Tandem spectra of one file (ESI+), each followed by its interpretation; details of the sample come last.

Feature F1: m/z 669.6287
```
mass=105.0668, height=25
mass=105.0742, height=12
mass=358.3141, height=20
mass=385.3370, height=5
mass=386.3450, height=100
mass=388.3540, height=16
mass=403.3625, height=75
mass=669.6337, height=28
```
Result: Best ion formula, uncertain: C42H82N2NaO2+. Another ion of the same compound would help confirm this. Observed at 12.0 min.

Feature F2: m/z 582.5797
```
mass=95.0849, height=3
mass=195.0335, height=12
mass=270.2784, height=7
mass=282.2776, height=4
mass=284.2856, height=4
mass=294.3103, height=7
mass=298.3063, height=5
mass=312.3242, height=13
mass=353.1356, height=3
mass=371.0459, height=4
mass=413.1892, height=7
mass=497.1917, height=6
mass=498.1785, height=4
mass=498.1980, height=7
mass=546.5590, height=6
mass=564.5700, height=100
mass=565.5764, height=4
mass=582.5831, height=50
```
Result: C37H76NO3+; most likely C37H75NO3 as [M+H]+. No structure assigned. Class: Sphingolipids. A better scan would help confirm this. Confidence 0.86. Observed at 12.0 min.
Annotated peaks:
  270.2784: C17H36NO+
  282.2776: C18H36NO+
  312.3242: C20H42NO+
  546.5590: C37H72NO+ (loss of 2 H2O)
  564.5700: C37H74NO2+ (loss of H2O)
  582.5831: C37H76NO3+ precursor

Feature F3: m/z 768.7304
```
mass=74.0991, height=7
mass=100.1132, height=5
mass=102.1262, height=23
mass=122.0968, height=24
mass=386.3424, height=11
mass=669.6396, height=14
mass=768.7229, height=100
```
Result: Small ions: 122.0968 C8H12N+, 100.1132 C6H14N+. Observed at 11.9 min.

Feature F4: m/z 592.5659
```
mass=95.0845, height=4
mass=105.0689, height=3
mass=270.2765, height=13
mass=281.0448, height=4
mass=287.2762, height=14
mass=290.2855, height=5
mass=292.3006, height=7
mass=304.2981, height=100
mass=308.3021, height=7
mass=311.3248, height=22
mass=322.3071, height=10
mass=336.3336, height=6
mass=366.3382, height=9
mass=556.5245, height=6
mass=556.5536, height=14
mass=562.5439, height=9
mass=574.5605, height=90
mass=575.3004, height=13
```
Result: Best ion formula, uncertain: C38H74NO3+. A better scan would help confirm this. Observed at 11.9 min.

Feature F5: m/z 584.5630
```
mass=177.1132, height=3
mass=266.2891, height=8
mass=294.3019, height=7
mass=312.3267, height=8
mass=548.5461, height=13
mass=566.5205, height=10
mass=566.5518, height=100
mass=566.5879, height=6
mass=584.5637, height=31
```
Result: A weak lead: Cer 36:0;O3, C36H73NO4, [M+H]+. Confidence 0.53. Observed at 11.9 min.
Annotated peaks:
  312.3267: C20H42NO+
  566.5518: C36H72NO3+ (loss of H2O)
  584.5637: C36H74NO4+ precursor

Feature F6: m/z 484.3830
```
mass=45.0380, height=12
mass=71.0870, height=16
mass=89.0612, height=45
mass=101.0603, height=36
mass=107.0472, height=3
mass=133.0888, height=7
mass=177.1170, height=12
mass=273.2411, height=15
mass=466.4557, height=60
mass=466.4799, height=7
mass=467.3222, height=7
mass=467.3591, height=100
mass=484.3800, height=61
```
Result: Neutral losses: NH3 to 467.3591. Small ions: 101.0603 C5H9O2+. Observed at 11.9 min.

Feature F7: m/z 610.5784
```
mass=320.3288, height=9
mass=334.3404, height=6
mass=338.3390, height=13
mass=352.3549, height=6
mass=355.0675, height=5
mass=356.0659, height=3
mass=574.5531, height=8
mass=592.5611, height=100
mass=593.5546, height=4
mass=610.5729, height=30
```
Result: Ion formula C38H76NO4+; adduct and structure open. A better scan would help confirm this. Observed at 11.9 min.

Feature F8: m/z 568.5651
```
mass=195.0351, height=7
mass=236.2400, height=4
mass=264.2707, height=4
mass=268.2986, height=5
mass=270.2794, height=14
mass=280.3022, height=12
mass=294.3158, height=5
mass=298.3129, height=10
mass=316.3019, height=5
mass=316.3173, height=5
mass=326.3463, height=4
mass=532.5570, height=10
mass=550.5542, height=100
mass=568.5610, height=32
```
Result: A weak lead: Cer 36:0;O2, C36H73NO3, [M+H]+. A better scan would help confirm this. Confidence 0.56. Observed at 11.9 min.
Annotated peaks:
  268.2986: C18H38N+
  270.2794: C17H36NO+
  294.3158: C20H40N+
  550.5542: C36H72NO2+ (loss of H2O)
  568.5610: C36H74NO3+ precursor

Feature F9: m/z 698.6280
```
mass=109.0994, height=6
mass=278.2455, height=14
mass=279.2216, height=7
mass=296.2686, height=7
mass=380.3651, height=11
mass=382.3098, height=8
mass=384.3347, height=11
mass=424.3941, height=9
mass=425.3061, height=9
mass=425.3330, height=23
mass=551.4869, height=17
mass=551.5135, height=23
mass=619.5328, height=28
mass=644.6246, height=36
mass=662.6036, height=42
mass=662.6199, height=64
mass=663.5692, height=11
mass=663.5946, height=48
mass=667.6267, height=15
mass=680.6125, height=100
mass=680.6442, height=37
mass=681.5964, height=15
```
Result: Best ion formula, uncertain: C42H84NO6+. A better scan would help confirm this. Observed at 12.0 min.

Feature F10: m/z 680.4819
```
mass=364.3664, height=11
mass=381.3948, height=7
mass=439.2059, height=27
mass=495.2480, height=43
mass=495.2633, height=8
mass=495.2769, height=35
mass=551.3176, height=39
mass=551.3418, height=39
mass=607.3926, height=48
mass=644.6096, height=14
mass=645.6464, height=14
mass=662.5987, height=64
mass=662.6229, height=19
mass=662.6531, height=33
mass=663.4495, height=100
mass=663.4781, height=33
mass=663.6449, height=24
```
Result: Best ion formula, uncertain: C42H67NO4P+. Observed at 12.1 min.

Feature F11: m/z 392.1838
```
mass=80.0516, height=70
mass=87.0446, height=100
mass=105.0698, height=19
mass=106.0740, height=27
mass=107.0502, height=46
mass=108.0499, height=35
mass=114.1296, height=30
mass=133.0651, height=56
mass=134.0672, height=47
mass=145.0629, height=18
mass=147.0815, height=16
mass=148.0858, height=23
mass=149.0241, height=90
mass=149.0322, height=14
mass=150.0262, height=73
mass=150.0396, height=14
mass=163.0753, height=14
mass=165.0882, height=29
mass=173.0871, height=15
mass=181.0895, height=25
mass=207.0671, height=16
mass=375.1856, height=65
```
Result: Small ions: 107.0502 C7H7O+, 105.0698 C8H9+, 87.0446 C4H7O2+. Observed at 12.1 min.

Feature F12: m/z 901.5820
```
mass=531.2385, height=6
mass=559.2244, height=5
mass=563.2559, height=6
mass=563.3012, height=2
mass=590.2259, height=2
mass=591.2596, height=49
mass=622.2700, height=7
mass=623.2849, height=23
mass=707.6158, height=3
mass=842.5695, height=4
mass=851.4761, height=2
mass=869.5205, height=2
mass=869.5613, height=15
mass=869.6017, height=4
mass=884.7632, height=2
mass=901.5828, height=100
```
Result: Best ion formula, uncertain: C56H77N4O6+. Class: Tetrapyrroles and derivatives. Confidence 0.68. Observed at 12.0 min.
Annotated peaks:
  531.2385: C33H31N4O3+
  559.2244: C35H31N2O5+
  563.2559: C35H35N2O5+
  590.2259: C35H32N3O6+
  591.2596: C35H35N4O5+
  623.2849: C36H39N4O6+
  869.5613: C55H73N4O5+ (loss of CH4O)
  901.5828: C56H77N4O6+ precursor

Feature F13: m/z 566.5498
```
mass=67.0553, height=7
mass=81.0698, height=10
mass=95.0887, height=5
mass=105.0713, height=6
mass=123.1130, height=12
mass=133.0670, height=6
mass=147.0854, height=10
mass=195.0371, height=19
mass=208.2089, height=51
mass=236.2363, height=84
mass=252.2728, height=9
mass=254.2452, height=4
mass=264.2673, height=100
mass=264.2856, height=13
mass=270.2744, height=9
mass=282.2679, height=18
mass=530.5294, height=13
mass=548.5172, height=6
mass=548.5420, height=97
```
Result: Likely the lipid Cer 36:1;O2 (C36H71NO3, [M+H]+). A better scan would help confirm this. Confidence 0.74. Observed at 11.9 min.
Annotated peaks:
  67.0553: C5H7+
  81.0698: C6H9+
  236.2363: C16H30N+
  264.2673: C18H34N+
  530.5294: C36H68NO+ (loss of 2 H2O)
  548.5420: C36H70NO2+ (loss of H2O)

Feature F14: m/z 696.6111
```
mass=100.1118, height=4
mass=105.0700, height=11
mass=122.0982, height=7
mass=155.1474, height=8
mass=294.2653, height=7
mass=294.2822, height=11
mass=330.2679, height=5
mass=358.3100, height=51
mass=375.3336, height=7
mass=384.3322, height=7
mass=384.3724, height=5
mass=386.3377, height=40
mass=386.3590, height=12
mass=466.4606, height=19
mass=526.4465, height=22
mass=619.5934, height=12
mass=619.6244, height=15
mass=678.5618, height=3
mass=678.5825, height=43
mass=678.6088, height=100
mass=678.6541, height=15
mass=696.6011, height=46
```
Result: Best ion formula, uncertain: C42H82NO6+. A better scan would help confirm this. Confidence 0.83. Observed at 11.8 min.
Annotated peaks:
  100.1118: C6H14N+
  105.0700: C8H9+
  358.3100: C24H40NO+
  466.4606: C30H60NO2+
  526.4465: C31H60NO5+
  678.5825: C42H78O6+•

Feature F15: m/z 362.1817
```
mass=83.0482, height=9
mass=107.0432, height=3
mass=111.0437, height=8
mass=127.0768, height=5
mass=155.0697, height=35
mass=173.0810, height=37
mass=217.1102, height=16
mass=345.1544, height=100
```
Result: Tentatively 1,4,11,14-tetraoxacycloicosane-5,10,15,20-tetrone, O=C1CCCCC(=O)OCCOC(=O)CCCCC(=O)OCCO1 (C16H24O8, [M+NH4]+). Class: Carboxylic acids and derivatives. Confidence 0.54. Observed at 12.1 min.
Ranked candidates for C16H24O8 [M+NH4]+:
  1,4,11,14-tetraoxacycloicosane-5,10,15,20-tetrone, O=C1CCCCC(=O)OCCOC(=O)CCCCC(=O)OCCO1 (0.54)
  1,6,11,16-tetraoxacycloicosane-2,5,12,15-tetrone, O=C1CCC(=O)OCCCCOC(=O)CCC(=O)OCCCCO1 (0.03)
  other (0.43)
Annotated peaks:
  83.0482: C5H7O+
  111.0437: C6H7O2+
  155.0697: C8H11O3+
  173.0810: C8H13O4+
  217.1102: C13H15NO2+•
  345.1544: C16H25O8+ (loss of NH3)

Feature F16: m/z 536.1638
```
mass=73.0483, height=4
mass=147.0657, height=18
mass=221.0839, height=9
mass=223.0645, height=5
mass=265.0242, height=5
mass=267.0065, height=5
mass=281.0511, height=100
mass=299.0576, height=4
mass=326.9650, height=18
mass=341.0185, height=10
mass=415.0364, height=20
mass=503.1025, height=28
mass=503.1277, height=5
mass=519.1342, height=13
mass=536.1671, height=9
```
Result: Likely siloxane background ion. Confidence 0.95. Observed at 11.8 min.

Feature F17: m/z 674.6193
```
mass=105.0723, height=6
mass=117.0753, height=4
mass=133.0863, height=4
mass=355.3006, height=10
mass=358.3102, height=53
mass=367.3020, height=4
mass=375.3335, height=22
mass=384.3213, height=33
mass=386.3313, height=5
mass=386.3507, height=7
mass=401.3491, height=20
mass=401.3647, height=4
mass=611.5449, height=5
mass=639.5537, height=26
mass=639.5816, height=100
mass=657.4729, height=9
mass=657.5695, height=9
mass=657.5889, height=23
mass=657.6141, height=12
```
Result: Ranked ion formulas (unconfirmed): C42H80N3O3+ (61% of fragment height). Neutral losses: H2O + NH3 to 639.5816. Observed at 11.8 min.

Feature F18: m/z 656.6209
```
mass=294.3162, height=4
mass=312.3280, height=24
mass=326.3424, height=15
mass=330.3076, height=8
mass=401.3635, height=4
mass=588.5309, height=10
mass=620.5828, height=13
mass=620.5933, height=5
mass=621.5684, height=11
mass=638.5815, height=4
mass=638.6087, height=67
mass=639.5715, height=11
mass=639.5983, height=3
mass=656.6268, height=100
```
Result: Ranked ion formulas (unconfirmed): C40H82NO5+ (60% of fragment height). The first would be C40H81NO5 as [M+H]+. If C40H82NO5+: peaks explained: 638.6087 C40H80NO4+, 401.3635 C24H49O4+, 326.3424 C21H44NO+, 312.3280 C20H42NO+, 294.3162 C20H40N+. Neutral losses: H2O to 638.6087. Observed at 11.9 min.

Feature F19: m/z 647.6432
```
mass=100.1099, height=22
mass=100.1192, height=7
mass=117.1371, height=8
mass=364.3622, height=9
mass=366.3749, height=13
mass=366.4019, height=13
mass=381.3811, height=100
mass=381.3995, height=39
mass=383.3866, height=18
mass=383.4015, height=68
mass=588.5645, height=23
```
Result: Best ion formula, uncertain: C42H83N2O2+. A better scan would help confirm this. Observed at 11.9 min.

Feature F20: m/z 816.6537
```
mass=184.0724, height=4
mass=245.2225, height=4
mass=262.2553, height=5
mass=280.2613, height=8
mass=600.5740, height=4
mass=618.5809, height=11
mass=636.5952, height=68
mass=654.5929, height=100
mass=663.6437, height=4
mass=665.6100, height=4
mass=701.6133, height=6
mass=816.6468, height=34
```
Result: A weak lead: HexCer 40:1;O4, C46H89NO10, [M+H]+. Confidence 0.62. Observed at 12.0 min.
Annotated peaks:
  618.5809: C40H76NO3+
  636.5952: C40H78NO4+
  654.5929: C44H78O3+•
  701.6133: C45H81O5+
  816.6468: C46H90NO10+ precursor

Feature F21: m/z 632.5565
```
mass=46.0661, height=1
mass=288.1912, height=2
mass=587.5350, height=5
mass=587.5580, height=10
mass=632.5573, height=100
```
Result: A weak lead: Cer 38:1;O3, C38H75NO4, [M+Na]+. Another ion of the same compound would help confirm this. Confidence 0.61. Observed at 11.9 min.
Annotated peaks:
  46.0661: C2H8N+
  587.5350: C37H72NaO3+ (loss of CH3NO)
  632.5573: C38H75NNaO4+ precursor

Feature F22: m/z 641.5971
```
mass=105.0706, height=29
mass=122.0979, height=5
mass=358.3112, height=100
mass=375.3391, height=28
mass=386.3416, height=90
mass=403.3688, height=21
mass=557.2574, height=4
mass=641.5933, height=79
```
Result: C42H77N2O2+; most likely C42H76N2O2 as [M+H]+. No structure assigned. Confidence 0.89. Observed at 11.8 min.
Ranked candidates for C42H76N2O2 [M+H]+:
  CCCCCCCCCCCCCCCCCC(=O)NCc1cccc(CNC(=O)CCCCCCCCCCCCCCC)c1 (in silico) (0.21)
  other (0.79)
Annotated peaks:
  105.0706: C8H9+
  358.3112: C24H40NO+
  375.3391: C24H43N2O+
  386.3416: C26H44NO+
  403.3688: C26H47N2O+
  641.5933: C42H77N2O2+ precursor

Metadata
Instrument: TripleTOF 5600
Run details: run type: pooled QC; method: positive mode, TripleTOF 5600
Data set: Nitrogen deposition soil samples
